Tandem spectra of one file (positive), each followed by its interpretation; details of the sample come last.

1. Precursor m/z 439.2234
mz[114.0543]=5.5 (C5H8NO2+)
mz[120.0805]=8.1 (C8H10N+)
mz[121.0616]=5.5 (C3H9N2O3+)
mz[126.0893]=5.8 (C7H12NO+)
mz[137.0550]=6.5 (C3H9N2O4+)
mz[142.0857]=8.5 (C7H12NO2+)
mz[168.1027]=6.1 (C9H14NO2+)
mz[170.0603]=5.8 (C11H8NO+)
mz[176.1058]=5.8 (C11H14NO+)
mz[180.1016]=100.0 (C10H14NO2+)
mz[181.1034]=21.2
mz[186.1215]=7.4
mz[213.9827]=5.5
mz[219.0743]=5.5 (C11H11N2O3+)
mz[224.0282]=9.9
mz[241.1339]=20.1 (C15H17N2O+ (C10H14O4 lost))
mz[242.1160]=15.6 (C15H16NO2+ (C10H15NO3 lost))
mz[255.1485]=8.3 (C16H19N2O+ (C9H12O4 lost))
mz[264.0822]=7.1
mz[281.1858]=6.7 (C15H25N2O3+ (C10H6O2 lost))
mz[284.1266]=24.3 (C17H18NO3+ (C8H13NO2 lost))
mz[285.1333]=12.1
mz[299.1383]=11.1 (C17H19N2O3+ (C8H12O2 lost))
mz[314.1647]=14.2
mz[320.1021]=6.3
mz[346.0676]=6.2
mz[361.1915]=17.4 (C23H25N2O2+ (C2H6O3 lost))
mz[362.1862]=11.6
mz[377.1380]=5.5
mz[393.1981]=7.5
mz[406.1873]=28.7
mz[407.1804]=6.6
mz[421.2116]=35.9 (C25H29N2O4+ (H2O lost))
mz[422.2186]=6.0
mz[423.2315]=7.1
mz[428.1801]=6.1
Best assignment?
Tentative composition C25H31N2O5+. A better scan would help confirm this. (p = 0.76). RT 3.1 min.

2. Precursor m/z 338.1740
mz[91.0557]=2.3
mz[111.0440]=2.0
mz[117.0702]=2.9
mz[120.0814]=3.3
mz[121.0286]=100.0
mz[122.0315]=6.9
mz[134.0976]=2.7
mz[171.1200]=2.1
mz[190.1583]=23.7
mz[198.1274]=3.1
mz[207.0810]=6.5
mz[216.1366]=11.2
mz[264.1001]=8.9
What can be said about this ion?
Ranked ion formulas (unconfirmed): C21H24NO3+ (89% of fragment height). Top candidate: [M+H]+ of C21H23NO3. If C21H24NO3+: main product ions: 264.1001 C17H14NO2+, 216.1366 C14H18NO+, 207.0810 C15H11O+, 190.1583 C13H20N+, 121.0286 C7H5O2+. RT 5.3 min.

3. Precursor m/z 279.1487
mz[103.0587]=3.7
mz[105.0711]=100.0 (C8H9+ (C10H10N2O lost))
mz[106.0746]=13.9
mz[117.0720]=5.6
mz[119.0896]=3.5
mz[121.0645]=3.5
mz[128.0507]=3.8
mz[129.0641]=3.9
mz[130.0644]=19.5 (C9H8N+ (C9H11NO lost))
mz[131.0723]=6.9
mz[133.1032]=4.0
mz[134.0593]=3.6
mz[134.0968]=16.5 (C9H12N+ (C9H7NO lost))
mz[135.1005]=3.7
mz[139.0479]=5.2
mz[143.0746]=16.9
mz[143.0952]=4.7
mz[144.0805]=4.3
mz[146.0574]=5.4
mz[151.1709]=3.6
mz[156.0633]=3.4
mz[161.1085]=3.9
mz[164.0912]=4.8
mz[164.1175]=4.0
mz[167.1599]=5.3
mz[169.0775]=17.0
mz[170.0952]=7.4 (C12H12N+ (C6H7NO lost))
mz[175.9532]=3.4
mz[178.0784]=5.0
mz[191.0843]=3.5
mz[202.1072]=3.9
mz[205.1790]=3.5
mz[217.0978]=3.6
mz[232.1072]=4.6
mz[234.1284]=3.5
mz[261.1385]=28.8 (C18H17N2+ (H2O lost))
Which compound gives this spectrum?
Tentative composition C18H19N2O+. (p = 0.53). RT 3.9 min.

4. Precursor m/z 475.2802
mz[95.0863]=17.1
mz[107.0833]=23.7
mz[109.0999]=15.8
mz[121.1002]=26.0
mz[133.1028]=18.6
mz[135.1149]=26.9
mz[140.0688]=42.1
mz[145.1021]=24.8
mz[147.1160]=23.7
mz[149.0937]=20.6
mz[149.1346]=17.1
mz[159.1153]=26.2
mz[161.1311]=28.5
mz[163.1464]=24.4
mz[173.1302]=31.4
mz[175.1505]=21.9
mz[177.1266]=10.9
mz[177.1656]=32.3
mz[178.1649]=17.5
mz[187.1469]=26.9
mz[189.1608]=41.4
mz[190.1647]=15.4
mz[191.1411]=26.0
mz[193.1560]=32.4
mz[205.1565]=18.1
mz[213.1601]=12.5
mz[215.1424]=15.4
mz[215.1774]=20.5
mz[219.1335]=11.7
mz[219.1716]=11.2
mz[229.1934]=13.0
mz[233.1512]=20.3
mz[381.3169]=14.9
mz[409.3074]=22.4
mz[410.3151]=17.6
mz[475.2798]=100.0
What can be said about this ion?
Low-mass fragments fit 95.0863 C7H11+. RT 6.3 min.

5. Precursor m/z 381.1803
mz[84.0831]=10.2
mz[105.0347]=100.0 (C7H5O+)
mz[106.0372]=10.3
mz[133.0893]=3.7
mz[143.0022]=4.2
mz[158.0618]=21.8
mz[166.9992]=4.1
mz[179.0840]=6.2 (C14H11+)
mz[180.1861]=3.5
mz[186.1252]=7.3
mz[191.0800]=10.4 (C10H11N2O2+ (C12H14O2 lost))
mz[195.0799]=4.2 (C14H11O+ (C8H14N2O3 lost))
mz[206.0945]=6.1 (C15H12N+ (C7H13NO4 lost))
mz[223.1471]=4.0 (C17H19+ (C5H6N2O4 lost))
mz[227.1608]=4.1
mz[229.0737]=5.2
mz[230.0308]=3.5
mz[232.1098]=6.9 (C17H14N+ (C5H11NO4 lost))
mz[234.0924]=5.4 (C16H12NO+ (C6H13NO3 lost))
mz[236.1064]=22.5 (C16H14NO+ (C6H11NO3 lost))
mz[237.1135]=3.5
mz[247.0887]=5.4 (C16H11N2O+ (C6H14O3 lost))
mz[248.1047]=9.9 (C17H14NO+ (C5H11NO3 lost))
mz[249.1244]=4.5
mz[264.0587]=3.7
mz[274.1579]=7.9 (C20H20N+ (C2H5NO4 lost))
mz[300.1424]=4.5
mz[302.1497]=8.2
mz[317.1646]=6.5 (C21H21N2O+ (CH2O2 + H2O lost))
mz[335.1807]=4.1
mz[345.1616]=7.7 (C22H21N2O2+ (2 H2O lost))
mz[348.2321]=4.2
mz[350.1515]=3.8
mz[363.1743]=27.1
mz[364.1740]=6.7
mz[365.2415]=6.6
What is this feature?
Tentative composition C22H25N2O4+. (p = 0.59). RT 3.7 min.

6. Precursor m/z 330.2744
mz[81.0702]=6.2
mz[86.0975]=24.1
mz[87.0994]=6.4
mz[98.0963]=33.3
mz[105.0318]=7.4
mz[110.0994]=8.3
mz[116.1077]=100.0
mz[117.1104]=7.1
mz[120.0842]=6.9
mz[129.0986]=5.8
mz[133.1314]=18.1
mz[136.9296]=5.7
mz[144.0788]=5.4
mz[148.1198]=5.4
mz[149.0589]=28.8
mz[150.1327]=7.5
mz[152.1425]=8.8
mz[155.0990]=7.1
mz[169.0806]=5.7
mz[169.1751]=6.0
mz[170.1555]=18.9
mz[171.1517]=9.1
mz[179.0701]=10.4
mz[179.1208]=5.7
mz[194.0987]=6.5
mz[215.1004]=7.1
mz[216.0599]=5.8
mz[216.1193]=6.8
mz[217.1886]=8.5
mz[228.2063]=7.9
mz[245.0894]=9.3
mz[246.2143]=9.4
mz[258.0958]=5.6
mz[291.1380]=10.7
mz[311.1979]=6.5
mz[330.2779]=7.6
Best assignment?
Ranked ion formulas (unconfirmed): C22H36NO+ (35% of fragment height). Low-mass fragments fit 133.1314 C6H17N2O+, 98.0963 C6H12N+, 86.0975 C5H12N+, 81.0702 C6H9+. Possible markers: 86.0975 (leucine or isoleucine immonium). RT 3.1 min.

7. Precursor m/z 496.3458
mz[105.0375]=19.6 (C4H9OS+)
mz[109.0998]=2.2
mz[112.0772]=3.5
mz[119.0834]=2.5
mz[122.0640]=27.5 (C4H12NOS+)
mz[123.0675]=2.6
mz[133.1005]=2.4
mz[147.1156]=2.2
mz[159.1138]=3.2
mz[161.1299]=3.3
mz[173.1348]=2.6
mz[175.1487]=2.8
mz[185.1324]=4.5 (C14H17+)
mz[187.1496]=3.9
mz[211.1471]=4.4 (C16H19+)
mz[213.1600]=2.8
mz[225.1613]=2.2
mz[229.1607]=2.5
mz[239.1819]=2.2
mz[295.2384]=4.8
mz[297.2211]=3.7
mz[321.2601]=7.0 (C21H37S+ (C7H13NO4 lost))
mz[339.2668]=16.7
mz[340.2696]=3.4
mz[378.3121]=3.4
mz[396.3262]=100.0
mz[397.3285]=31.5
mz[398.3283]=3.7
mz[414.3368]=53.6
mz[415.3400]=17.2
mz[432.3430]=10.7 (C27H46NO3+ (CH4OS lost))
mz[433.3432]=4.7
mz[460.3235]=55.1 (C28H46NO2S+ (2 H2O lost))
mz[461.3281]=16.5
mz[462.3316]=3.2
mz[478.3326]=14.5 (C28H48NO3S+ (H2O lost))
What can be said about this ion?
Likely formula C28H49NO4S ([M+H]+, ion C28H50NO4S+). (p = 0.77). RT 5.3 min.

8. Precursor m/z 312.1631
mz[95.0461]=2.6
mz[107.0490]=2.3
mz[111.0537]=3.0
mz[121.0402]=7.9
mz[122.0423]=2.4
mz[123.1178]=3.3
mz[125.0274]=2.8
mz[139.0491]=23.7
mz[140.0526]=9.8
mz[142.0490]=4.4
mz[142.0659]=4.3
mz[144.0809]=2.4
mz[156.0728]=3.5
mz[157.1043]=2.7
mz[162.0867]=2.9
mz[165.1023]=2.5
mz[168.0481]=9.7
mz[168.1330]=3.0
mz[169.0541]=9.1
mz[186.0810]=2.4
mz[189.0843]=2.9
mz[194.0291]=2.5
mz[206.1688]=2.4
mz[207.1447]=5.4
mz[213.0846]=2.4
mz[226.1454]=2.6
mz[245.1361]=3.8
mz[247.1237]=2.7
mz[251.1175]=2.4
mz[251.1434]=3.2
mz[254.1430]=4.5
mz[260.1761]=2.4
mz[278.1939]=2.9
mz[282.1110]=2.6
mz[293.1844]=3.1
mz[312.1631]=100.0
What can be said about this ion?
Low-mass fragments fit 123.1178 C9H15+. RT 3.2 min.

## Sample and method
Organism: Mus musculus
Mass spectrometer: impact
Study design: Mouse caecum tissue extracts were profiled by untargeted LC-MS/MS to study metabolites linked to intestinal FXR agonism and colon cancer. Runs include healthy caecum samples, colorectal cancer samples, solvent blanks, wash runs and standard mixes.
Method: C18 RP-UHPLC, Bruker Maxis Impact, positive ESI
Extract: methanol-water (1:1)
Material: caecum tissue
Health: healthy
Data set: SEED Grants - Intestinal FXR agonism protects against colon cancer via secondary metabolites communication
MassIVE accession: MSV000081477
